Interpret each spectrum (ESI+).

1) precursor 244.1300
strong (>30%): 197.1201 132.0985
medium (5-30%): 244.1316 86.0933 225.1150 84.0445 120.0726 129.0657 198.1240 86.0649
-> Tentative composition C10H18N3O4+. This scan alone may not settle the call. tR 2.3 min.

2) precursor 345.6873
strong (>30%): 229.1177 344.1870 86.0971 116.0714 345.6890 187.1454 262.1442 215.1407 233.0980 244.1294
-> Fragments with one fitting formula: 116.0714 C5H10NO2+, 86.0971 C5H12N+. Possible markers: 86.0971 (leucine or isoleucine immonium). tR 1.5 min.

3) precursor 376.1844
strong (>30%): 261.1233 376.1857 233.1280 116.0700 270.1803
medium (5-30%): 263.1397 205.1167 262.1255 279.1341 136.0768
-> Tentatively Pro-Tyr-Pro, O=C(NC(Cc1ccc(O)cc1)C(=O)N1CCCC1C(=O)O)C1CCCN1 or a related isomer (C19H25N3O5, [M+H]+). This scan alone may not settle the call. (p = 0.50). tR 1.7 min.
Peaks:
- 116.0700 C5H10NO2+
- 136.0768 C8H10NO+
- 205.1167 C8H17N2O4+
- 233.1280 C13H17N2O2+
- 261.1233 C14H17N2O3+
- 263.1397 C14H19N2O3+
- 279.1341 C14H19N2O4+
- 376.1857 C19H26N3O5+ (precursor)
Ranked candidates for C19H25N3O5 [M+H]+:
- 16% Pro-Tyr-Pro, O=C(NC(Cc1ccc(O)cc1)C(=O)N1CCCC1C(=O)O)C1CCCN1
- 84% none of these

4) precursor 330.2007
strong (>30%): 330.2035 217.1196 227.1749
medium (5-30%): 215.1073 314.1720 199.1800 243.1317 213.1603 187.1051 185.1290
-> C15H28N3O5+; most likely C15H27N3O5 as [M+H]+. No structure assigned. This scan alone may not settle the call. (p = 0.76). tR 1.4 min.
Peaks:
- 185.1290 C9H17N2O2+
- 199.1800 C11H23N2O+
- 213.1603 C11H21N2O2+
- 215.1073 C14H15O2+
- 227.1749 C12H23N2O2+
- 243.1317 C11H19N2O4+
- 314.1720 C14H24N3O5+
- 330.2035 C15H28N3O5+ (precursor)
Ranked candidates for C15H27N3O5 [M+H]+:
- 14% Ile-Pro-Thr, CCC(C)C(N)C(=O)N1CCCC1C(=O)NC(C(=O)O)C(C)O
- 5% Leu-Pro-Thr, CC(C)CC(N)C(=O)N1CCCC1C(=O)NC(C(=O)O)C(C)O
- 81% none of these

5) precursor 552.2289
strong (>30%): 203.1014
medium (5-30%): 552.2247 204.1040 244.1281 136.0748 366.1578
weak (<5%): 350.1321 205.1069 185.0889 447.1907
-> C24H34N5O10+; most likely C24H33N5O10 as [M+H]+. No structure assigned. Class: Polypeptides. This scan alone may not settle the call. (p = 0.93). tR 1.6 min.
Peaks:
- 136.0748 C8H10NO+
- 203.1014 C8H15N2O4+
- 244.1281 C10H18N3O4+
- 552.2247 C24H34N5O10+ (precursor)
Ranked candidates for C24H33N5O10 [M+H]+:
- 49% CC(NC(=O)C(N)CC(=O)O)C(=O)NC(Cc1ccc(O)cc1)C(=O)N1CCCC1C(=O)NC(CO)C(=O)O
- 51% none of these

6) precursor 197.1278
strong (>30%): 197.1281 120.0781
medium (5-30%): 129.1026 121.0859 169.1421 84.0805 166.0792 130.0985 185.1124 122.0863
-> Ion formula C10H17N2O2+; adduct and structure open. This scan alone may not settle the call. tR 1.5 min.

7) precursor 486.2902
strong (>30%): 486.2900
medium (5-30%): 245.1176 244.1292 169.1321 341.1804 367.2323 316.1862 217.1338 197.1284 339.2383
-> Tentative composition C22H40N5O7+. This scan alone may not settle the call. (p = 0.71). tR 2.3 min.
Peaks:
- 169.1321 C9H17N2O+
- 197.1284 C10H17N2O2+
- 217.1338 C13H17N2O+
- 244.1292 C10H18N3O4+
- 245.1176 C15H17O3+
- 316.1862 C14H26N3O5+
- 341.1804 C15H25N4O5+
- 367.2323 C18H31N4O4+
- 486.2900 C22H40N5O7+ (precursor)

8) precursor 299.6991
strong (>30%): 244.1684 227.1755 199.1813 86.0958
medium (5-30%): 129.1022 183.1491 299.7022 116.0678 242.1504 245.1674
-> Fragments with one fitting formula: 86.0958 C5H12N+. Possible markers: 86.0958 (leucine or isoleucine immonium). tR 1.7 min.

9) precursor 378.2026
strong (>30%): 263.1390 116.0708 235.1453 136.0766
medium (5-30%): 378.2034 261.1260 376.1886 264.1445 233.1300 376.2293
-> Tentatively Tyr-Val-Pro, CC(C)C(NC(=O)C(N)Cc1ccc(O)cc1)C(=O)N1CCCC1C(=O)O or a related isomer (C19H27N3O5, [M+H]+). Class: Carboxylic acids and derivatives. (p = 0.67). tR 1.8 min.
Peaks:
- 116.0708 C5H10NO2+
- 136.0766 C8H10NO+
- 263.1390 C14H19N2O3+
- 378.2034 C19H28N3O5+ (precursor)
Ranked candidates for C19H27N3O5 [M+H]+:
- 67% Tyr-Val-Pro, CC(C)C(NC(=O)C(N)Cc1ccc(O)cc1)C(=O)N1CCCC1C(=O)O
- 12% Val-Tyr-Pro, CC(C)C(N)C(=O)NC(Cc1ccc(O)cc1)C(=O)N1CCCC1C(=O)O
- 21% none of these

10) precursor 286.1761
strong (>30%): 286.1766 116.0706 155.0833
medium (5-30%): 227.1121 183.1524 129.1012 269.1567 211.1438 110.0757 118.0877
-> Ion formula C13H24N3O4+; adduct and structure open. This scan alone may not settle the call. tR 1.8 min.

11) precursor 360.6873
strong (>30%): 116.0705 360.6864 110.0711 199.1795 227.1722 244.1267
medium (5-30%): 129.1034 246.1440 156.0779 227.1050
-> Fragments with one fitting formula: 116.0705 C5H10NO2+. tR 1.7 min.

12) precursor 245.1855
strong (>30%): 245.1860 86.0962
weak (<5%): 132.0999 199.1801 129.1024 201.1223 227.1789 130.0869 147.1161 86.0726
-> C12H25N2O3+; most likely C12H24N2O3 as [M+H]+. No structure assigned. (p = 0.95). tR 1.9 min.
Peaks:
- 86.0962 C5H12N+
- 129.1024 C6H13N2O+
- 130.0869 C6H12NO2+
- 132.0999 C6H14NO2+
- 147.1161 C11H15+
- 199.1801 C11H23N2O+
- 201.1223 C9H17N2O3+
- 245.1860 C12H25N2O3+ (precursor)
Ranked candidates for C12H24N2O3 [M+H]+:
- 30% Leucylleucine, CC(C)CC(N)C(=O)NC(CC(C)C)C(=O)O
- 4% H-Leu-Ile-OH, CCC(C)C(NC(=O)C(N)CC(C)C)C(=O)O
- 3% H-Ile-Leu-OH, CCC(C)C(N)C(=O)NC(CC(C)C)C(=O)O
- 63% none of these

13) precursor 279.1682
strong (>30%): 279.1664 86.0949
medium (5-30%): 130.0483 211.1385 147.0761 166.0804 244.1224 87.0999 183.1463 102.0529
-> C15H23N2O3+; most likely C15H22N2O3 as [M+H]+. No structure assigned. Class: Carboxylic acids and derivatives. This scan alone may not settle the call. (p = 0.84). tR 2.4 min.
Peaks:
- 86.0949 C5H12N+
- 130.0483 C5H8NO3+
- 147.0761 C5H11N2O3+
Ranked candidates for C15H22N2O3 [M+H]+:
- 10% H-Leu-Phe-OH, CC(C)CC(N)C(=O)NC(Cc1ccccc1)C(=O)O
- 5% H-Ile-Phe, CCC(C)C(N)C(=O)NC(Cc1ccccc1)C(=O)O
- 3% 2-(2-aminohexanoylamino)-3-phenylpropanoic acid, CCCCC(N)C(=O)NC(Cc1ccccc1)C(=O)O
- 82% none of these

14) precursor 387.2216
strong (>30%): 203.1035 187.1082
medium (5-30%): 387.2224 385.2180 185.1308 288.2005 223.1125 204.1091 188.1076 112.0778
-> C17H31N4O6+; most likely C17H30N4O6 as [M+H]+. No structure assigned. This scan alone may not settle the call. (p = 0.83). tR 1.4 min.
Peaks:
- 185.1308 C14H17+
- 187.1082 C8H15N2O3+
- 188.1076 C12H14NO+
- 203.1035 C8H15N2O4+
- 387.2224 C17H31N4O6+ (precursor)

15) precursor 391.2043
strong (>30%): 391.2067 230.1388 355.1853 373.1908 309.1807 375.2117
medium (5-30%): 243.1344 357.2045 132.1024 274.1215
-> C17H31N2O8+; most likely C17H30N2O8 as [M+H]+. No structure assigned. This scan alone may not settle the call. (p = 0.73). tR 1.6 min.
Peaks:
- 132.1024 C6H14NO2+
- 230.1388 C11H20NO4+
- 243.1344 C11H19N2O4+
- 309.1807 C16H25N2O4+
- 355.1853 C17H27N2O6+
- 391.2067 C17H31N2O8+ (precursor)

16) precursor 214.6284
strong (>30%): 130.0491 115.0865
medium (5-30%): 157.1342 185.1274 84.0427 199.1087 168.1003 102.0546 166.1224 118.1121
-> Not annotated. tR 1.7 min.

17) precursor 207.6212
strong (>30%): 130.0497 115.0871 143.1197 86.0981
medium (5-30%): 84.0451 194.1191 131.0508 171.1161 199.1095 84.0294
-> No confident match or formula. tR 1.7 min.

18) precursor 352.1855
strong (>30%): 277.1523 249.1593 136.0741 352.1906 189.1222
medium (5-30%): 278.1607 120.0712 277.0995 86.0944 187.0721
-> Tentative composition C17H26N3O5+. (p = 0.58). tR 1.5 min.
Peaks:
- 86.0944 C5H12N+
- 136.0741 C8H10NO+
- 187.0721 C7H11N2O4+
- 189.1222 C8H17N2O3+
- 249.1593 C14H21N2O2+
- 277.1523 C15H21N2O3+
Ranked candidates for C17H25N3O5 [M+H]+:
- 19% Tyr-Leu-Gly, CC(C)CC(NC(=O)C(N)Cc1ccc(O)cc1)C(=O)NCC(=O)O
- 11% Tyr-Ile-Gly, CCC(C)C(NC(=O)C(N)Cc1ccc(O)cc1)C(=O)NCC(=O)O
- 70% none of these

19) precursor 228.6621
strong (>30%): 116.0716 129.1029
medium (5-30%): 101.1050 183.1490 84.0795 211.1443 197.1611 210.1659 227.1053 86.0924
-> Not annotated. tR 1.9 min.

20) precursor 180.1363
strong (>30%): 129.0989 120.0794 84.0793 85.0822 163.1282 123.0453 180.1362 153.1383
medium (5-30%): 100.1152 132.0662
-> Tentative composition C11H18NO+. This scan alone may not settle the call. tR 1.6 min.

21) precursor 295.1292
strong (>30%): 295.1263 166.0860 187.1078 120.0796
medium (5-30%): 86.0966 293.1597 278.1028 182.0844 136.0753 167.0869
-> Likely Glutamylphenylalanine, NC(CCC(=O)NC(Cc1ccccc1)C(=O)O)C(=O)O (C14H18N2O5, [M+H]+). Class: Carboxylic acids and derivatives. (p = 0.78). tR 1.5 min.
Peaks:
- 86.0966 C5H12N+
- 120.0796 C8H10N+ phenylalanine immonium
- 136.0753 C8H10NO+
- 166.0860 C9H12NO2+ from *NC(Cc1ccccc1)C(=O)O
- 187.1078 C8H15N2O3+
- 278.1028 C14H16NO5+
- 295.1263 C14H19N2O5+ (precursor)
Ranked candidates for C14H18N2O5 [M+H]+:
- 78% Glutamylphenylalanine, NC(CCC(=O)NC(Cc1ccccc1)C(=O)O)C(=O)O
- 22% none of these

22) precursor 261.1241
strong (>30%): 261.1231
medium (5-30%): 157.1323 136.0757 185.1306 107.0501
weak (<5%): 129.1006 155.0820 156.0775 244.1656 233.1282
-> Tentative composition C14H17N2O3+. tR 1.9 min.

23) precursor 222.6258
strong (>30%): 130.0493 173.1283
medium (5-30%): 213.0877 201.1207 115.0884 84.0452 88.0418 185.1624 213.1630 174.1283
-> No confident match or formula. tR 1.5 min.

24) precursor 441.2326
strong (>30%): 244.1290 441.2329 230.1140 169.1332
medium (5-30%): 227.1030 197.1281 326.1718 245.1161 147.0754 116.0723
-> C20H33N4O7+; most likely C20H32N4O7 as [M+H]+. No structure assigned. (p = 0.80). tR 1.6 min.
Peaks:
- 116.0723 C5H10NO2+
- 147.0754 C5H11N2O3+
- 169.1332 C9H17N2O+
- 197.1281 C10H17N2O2+
- 227.1030 C10H15N2O4+
- 230.1140 C9H16N3O4+
- 244.1290 C10H18N3O4+
- 245.1161 C15H17O3+
- 326.1718 C15H24N3O5+
- 441.2329 C20H33N4O7+ (precursor)
Ranked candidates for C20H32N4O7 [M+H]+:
- 11% CC(C)C(NC(=O)C1CCCN1)C(=O)NC(CCC(=O)O)C(=O)N1CCCC1C(=O)O (in silico)
- 89% none of these

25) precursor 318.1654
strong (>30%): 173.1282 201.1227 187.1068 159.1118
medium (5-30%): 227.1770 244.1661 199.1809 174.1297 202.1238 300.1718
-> C13H24N3O6+; most likely C13H23N3O6 as [M+H]+. No structure assigned. (p = 0.87). tR 2.0 min.
Peaks:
- 159.1118 C7H15N2O2+
- 173.1282 C8H17N2O2+
- 187.1068 C8H15N2O3+
- 199.1809 C11H23N2O+
- 201.1227 C9H17N2O3+
- 227.1770 C12H23N2O2+
- 244.1661 C11H22N3O3+

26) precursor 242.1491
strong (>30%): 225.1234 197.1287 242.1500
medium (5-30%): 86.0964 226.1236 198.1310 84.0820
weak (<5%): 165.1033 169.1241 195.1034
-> Tentatively CC(C)CC1NC(=O)C(CCC(N)=O)NC1=O or a related isomer (C11H19N3O3, [M+H]+). Class: Carboxylic acids and derivatives. (p = 0.69). tR 1.6 min.
Peaks:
- 84.0820 C5H10N+
- 86.0964 C5H12N+
- 165.1033 C9H13N2O+
- 169.1241 C10H17O2+
- 197.1287 C10H17N2O2+
- 225.1234 C11H17N2O3+
- 242.1500 C11H20N3O3+ (precursor)
Ranked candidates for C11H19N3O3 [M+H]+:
- 69% CC(C)CC1NC(=O)C(CCC(N)=O)NC1=O
- 31% none of these

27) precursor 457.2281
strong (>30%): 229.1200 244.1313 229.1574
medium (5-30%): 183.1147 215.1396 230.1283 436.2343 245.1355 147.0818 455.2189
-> C20H33N4O8+; most likely C10H16N2O4 as [2M+H]+. No structure assigned. Class: Carboxylic acids and derivatives. Another ion of the same compound would help confirm this. (p = 0.78). tR 1.5 min.
Peaks:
- 147.0818 C10H11O+
- 215.1396 C10H19N2O3+
- 229.1574 C16H21O+
- 230.1283 C13H16N3O+

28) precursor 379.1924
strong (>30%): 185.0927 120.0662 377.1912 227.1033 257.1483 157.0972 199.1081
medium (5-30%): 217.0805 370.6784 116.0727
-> C16H28N4NaO5+; most likely C16H28N4O5 as [M+Na]+. No structure assigned. Another ion of the same compound would help confirm this. (p = 0.80). tR 2.2 min.
Peaks:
- 120.0662 C4H10NO3+

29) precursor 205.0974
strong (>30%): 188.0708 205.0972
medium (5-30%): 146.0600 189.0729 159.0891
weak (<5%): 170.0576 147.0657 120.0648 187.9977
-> Likely Tryptophan, NC(Cc1c[nH]c2ccccc12)C(=O)O (C11H12N2O2, [M+H]+). Class: Indoles and derivatives. (p = 0.82). tR 1.4 min.
Peaks:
- 146.0600 C9H8NO+
- 188.0708 C11H10NO2+
- 205.0972 C11H13N2O2+ (precursor)
Ranked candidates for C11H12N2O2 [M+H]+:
- 82% Tryptophan, NC(Cc1c[nH]c2ccccc12)C(=O)O
- 18% none of these

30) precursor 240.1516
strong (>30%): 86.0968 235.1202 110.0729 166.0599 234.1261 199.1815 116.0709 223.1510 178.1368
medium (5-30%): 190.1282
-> Fragments with one fitting formula: 86.0968 C5H12N+. Possible markers: 86.0968 (leucine or isoleucine immonium). tR 2.0 min.

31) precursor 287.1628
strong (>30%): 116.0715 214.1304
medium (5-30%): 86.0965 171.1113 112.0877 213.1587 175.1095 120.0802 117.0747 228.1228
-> Fragments with one fitting formula: 116.0715 C5H10NO2+, 86.0965 C5H12N+. Possible markers: 86.0965 (leucine or isoleucine immonium). tR 2.3 min.

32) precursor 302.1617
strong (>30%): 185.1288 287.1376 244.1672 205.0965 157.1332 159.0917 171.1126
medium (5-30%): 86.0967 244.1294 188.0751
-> Fragments with one fitting formula: 86.0967 C5H12N+. Possible markers: 86.0967 (leucine or isoleucine immonium). tR 2.2 min.

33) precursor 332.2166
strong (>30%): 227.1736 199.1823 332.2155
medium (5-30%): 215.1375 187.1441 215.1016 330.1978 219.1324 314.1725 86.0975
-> Tentative composition C15H30N3O5+. (p = 0.57). tR 1.6 min.
Peaks:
- 86.0975 C5H12N+
- 187.1441 C9H19N2O2+
- 199.1823 C11H23N2O+
- 215.1016 C9H15N2O4+
- 215.1375 C10H19N2O3+
- 219.1324 C9H19N2O4+
- 227.1736 C12H23N2O2+
- 332.2155 C15H30N3O5+ (precursor)
Ranked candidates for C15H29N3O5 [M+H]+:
- 14% Leu-Leu-Ser, CC(C)CC(N)C(=O)NC(CC(C)C)C(=O)NC(CO)C(=O)O
- 9% Ile-Leu-Ser, CCC(C)C(N)C(=O)NC(CC(C)C)C(=O)NC(CO)C(=O)O
- 8% Leu-Ile-Ser, CCC(C)C(NC(=O)C(N)CC(C)C)C(=O)NC(CO)C(=O)O
- 7% Ile-Ile-Ser, CCC(C)C(N)C(=O)NC(C(=O)NC(CO)C(=O)O)C(C)CC
- 62% none of these

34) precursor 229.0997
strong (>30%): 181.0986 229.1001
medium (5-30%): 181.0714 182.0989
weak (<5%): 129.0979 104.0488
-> Tentatively cyclo(methionylpropyl), CSCCC1NC(=O)C2CCCN2C1=O or a related isomer (C10H16N2O2S, [M+H]+). Class: Carboxylic acids and derivatives. (p = 0.58). tR 2.1 min.
Peaks:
- 181.0986 C9H13N2O2+
- 229.1001 C10H17N2O2S+ (precursor)
Ranked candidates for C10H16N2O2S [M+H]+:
- 58% cyclo(methionylpropyl), CSCCC1NC(=O)C2CCCN2C1=O
- 42% none of these

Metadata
Organism: Staphylococcus capitis
Acquired on: maXis
Preparation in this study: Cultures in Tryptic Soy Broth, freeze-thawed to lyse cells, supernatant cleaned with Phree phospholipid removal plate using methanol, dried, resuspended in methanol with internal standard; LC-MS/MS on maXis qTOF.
Setting: healthy human skin isolate
Material: bacterial culture supernatant extract
Medium: Tryptic Soy Broth
Extract: methanol
Study: Staphylococcus healthy skin isolates
